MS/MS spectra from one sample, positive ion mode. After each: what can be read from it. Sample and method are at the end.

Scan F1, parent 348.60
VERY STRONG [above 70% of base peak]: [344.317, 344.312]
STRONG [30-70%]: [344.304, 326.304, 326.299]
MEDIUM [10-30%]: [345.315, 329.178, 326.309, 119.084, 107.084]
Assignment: Not annotated. Elutes at 9.8 min.

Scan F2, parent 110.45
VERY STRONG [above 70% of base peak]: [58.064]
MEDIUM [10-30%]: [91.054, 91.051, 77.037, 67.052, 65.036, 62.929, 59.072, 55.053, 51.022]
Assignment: Unknown. Elutes at 9.8 min.

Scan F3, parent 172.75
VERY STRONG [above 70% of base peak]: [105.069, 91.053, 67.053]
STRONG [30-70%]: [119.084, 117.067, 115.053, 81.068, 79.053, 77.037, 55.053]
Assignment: Unknown. Elutes at 9.8 min.

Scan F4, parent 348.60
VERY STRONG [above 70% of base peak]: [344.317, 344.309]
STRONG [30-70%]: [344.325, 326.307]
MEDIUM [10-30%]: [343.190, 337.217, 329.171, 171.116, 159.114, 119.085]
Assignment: Not annotated. Elutes at 9.8 min.

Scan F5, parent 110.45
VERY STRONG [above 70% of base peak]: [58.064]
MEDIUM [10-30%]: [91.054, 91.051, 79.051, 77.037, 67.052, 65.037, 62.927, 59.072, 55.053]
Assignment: Not annotated. Elutes at 9.8 min.

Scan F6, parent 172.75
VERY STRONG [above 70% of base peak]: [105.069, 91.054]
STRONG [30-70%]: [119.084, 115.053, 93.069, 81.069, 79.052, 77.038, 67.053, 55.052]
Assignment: No confident match or formula. Elutes at 9.8 min.

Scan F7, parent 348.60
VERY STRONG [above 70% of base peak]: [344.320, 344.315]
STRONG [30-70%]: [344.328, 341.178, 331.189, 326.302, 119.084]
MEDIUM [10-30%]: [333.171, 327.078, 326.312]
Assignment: No annotation. Elutes at 9.8 min.

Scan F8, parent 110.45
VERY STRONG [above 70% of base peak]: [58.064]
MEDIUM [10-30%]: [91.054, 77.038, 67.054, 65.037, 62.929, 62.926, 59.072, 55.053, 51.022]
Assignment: Unassigned. Elutes at 9.8 min.

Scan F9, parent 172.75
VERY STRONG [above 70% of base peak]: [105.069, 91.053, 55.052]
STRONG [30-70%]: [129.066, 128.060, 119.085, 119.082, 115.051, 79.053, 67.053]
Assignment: No annotation. Elutes at 9.8 min.

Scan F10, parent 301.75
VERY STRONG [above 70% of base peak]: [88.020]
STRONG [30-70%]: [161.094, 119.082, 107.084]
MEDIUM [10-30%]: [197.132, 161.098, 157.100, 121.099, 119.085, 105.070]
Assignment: No confident match or formula. Elutes at 9.8 min.

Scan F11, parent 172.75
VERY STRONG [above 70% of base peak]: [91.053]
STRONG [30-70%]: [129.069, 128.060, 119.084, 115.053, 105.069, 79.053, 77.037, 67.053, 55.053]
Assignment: No annotation. Elutes at 9.8 min.

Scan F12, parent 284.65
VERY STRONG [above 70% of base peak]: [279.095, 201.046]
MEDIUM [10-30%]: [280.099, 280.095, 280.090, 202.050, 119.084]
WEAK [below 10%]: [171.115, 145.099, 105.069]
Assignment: Unassigned. Elutes at 9.8 min.

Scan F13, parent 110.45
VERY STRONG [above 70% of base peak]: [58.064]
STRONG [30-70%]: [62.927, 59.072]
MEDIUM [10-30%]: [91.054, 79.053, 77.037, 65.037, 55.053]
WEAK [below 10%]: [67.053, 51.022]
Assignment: No confident match or formula. Elutes at 9.8 min.

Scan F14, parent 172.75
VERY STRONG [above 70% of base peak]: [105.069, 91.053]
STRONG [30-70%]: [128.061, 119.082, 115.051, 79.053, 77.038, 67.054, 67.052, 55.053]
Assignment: Not annotated. Elutes at 9.8 min.

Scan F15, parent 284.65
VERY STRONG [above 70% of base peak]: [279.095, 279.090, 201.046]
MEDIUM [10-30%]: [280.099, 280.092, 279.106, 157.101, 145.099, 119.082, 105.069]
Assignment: Not annotated. Elutes at 9.8 min.

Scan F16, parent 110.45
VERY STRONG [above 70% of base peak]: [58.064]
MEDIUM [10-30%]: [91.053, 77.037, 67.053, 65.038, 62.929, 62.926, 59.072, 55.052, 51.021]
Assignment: Not annotated. Elutes at 9.8 min.

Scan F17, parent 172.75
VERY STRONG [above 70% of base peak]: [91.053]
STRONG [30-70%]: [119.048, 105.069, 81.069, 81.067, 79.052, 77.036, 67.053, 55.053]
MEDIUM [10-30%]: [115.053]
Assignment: Unassigned. Elutes at 9.8 min.

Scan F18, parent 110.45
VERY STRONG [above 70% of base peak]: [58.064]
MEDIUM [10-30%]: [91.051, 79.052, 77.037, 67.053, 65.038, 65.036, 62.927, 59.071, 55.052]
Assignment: No annotation. Elutes at 9.8 min.

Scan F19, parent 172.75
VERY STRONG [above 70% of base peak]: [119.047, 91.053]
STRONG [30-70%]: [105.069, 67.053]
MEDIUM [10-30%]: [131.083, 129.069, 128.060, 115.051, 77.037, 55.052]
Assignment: No annotation. Elutes at 9.8 min.

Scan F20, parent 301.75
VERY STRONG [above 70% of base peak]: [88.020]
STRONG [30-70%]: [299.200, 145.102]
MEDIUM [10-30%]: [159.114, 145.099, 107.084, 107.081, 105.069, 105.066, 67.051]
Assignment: Unknown. Elutes at 9.8 min.

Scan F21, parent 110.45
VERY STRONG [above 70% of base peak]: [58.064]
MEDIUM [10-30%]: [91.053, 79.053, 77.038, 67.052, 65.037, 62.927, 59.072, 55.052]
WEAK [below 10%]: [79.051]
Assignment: Unknown. Elutes at 9.9 min.

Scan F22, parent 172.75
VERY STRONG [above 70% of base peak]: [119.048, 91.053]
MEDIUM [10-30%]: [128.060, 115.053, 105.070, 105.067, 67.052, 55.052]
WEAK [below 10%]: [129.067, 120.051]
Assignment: No annotation. Elutes at 9.9 min.

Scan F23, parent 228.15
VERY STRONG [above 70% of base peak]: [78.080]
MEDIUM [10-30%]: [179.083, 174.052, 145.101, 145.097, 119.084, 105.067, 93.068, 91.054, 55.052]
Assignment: Low-mass fragments fit 91.054 C7H7+. Elutes at 9.9 min.

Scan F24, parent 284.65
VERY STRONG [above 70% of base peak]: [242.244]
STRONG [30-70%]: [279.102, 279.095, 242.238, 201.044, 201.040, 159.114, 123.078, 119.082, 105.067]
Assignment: No confident match or formula. Elutes at 9.9 min.

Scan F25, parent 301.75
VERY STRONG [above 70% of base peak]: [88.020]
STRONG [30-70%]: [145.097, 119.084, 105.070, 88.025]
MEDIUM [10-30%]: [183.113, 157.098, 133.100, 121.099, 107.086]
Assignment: Unassigned. Elutes at 9.9 min.

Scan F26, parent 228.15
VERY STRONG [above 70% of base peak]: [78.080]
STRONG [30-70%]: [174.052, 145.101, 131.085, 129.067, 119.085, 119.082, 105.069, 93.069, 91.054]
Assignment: Low-mass fragments fit 119.085 C9H11+, 91.054 C7H7+. Elutes at 9.9 min.

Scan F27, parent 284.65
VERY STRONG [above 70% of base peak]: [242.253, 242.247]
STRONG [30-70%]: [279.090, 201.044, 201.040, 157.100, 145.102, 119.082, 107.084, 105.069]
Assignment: Not annotated. Elutes at 9.9 min.

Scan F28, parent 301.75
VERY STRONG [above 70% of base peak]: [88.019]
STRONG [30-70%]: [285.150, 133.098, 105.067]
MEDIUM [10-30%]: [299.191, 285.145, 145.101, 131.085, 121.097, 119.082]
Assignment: No confident match or formula. Elutes at 9.9 min.

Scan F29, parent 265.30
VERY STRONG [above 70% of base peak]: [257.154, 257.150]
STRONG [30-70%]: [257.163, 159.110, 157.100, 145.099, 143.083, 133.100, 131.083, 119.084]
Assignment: No confident match or formula. Elutes at 9.9 min.

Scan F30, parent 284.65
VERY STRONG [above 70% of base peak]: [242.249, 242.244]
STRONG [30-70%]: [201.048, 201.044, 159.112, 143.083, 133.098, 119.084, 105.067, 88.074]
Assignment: No confident match or formula. Elutes at 9.9 min.

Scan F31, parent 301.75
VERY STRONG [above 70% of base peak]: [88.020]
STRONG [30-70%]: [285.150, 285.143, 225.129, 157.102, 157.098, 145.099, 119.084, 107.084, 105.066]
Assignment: Unknown. Elutes at 9.9 min.

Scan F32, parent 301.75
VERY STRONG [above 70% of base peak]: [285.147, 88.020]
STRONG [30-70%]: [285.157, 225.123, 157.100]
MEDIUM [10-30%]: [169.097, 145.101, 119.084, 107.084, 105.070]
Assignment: No confident match or formula. Elutes at 9.9 min.

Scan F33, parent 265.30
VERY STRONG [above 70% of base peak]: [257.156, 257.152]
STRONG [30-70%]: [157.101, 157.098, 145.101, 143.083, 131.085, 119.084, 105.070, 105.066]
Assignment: No annotation. Elutes at 9.9 min.

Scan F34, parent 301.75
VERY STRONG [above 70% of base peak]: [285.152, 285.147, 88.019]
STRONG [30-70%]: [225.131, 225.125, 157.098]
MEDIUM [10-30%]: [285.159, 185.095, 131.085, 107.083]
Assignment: Unassigned. Elutes at 9.9 min.

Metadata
Species named by the depositors: Water
Preparation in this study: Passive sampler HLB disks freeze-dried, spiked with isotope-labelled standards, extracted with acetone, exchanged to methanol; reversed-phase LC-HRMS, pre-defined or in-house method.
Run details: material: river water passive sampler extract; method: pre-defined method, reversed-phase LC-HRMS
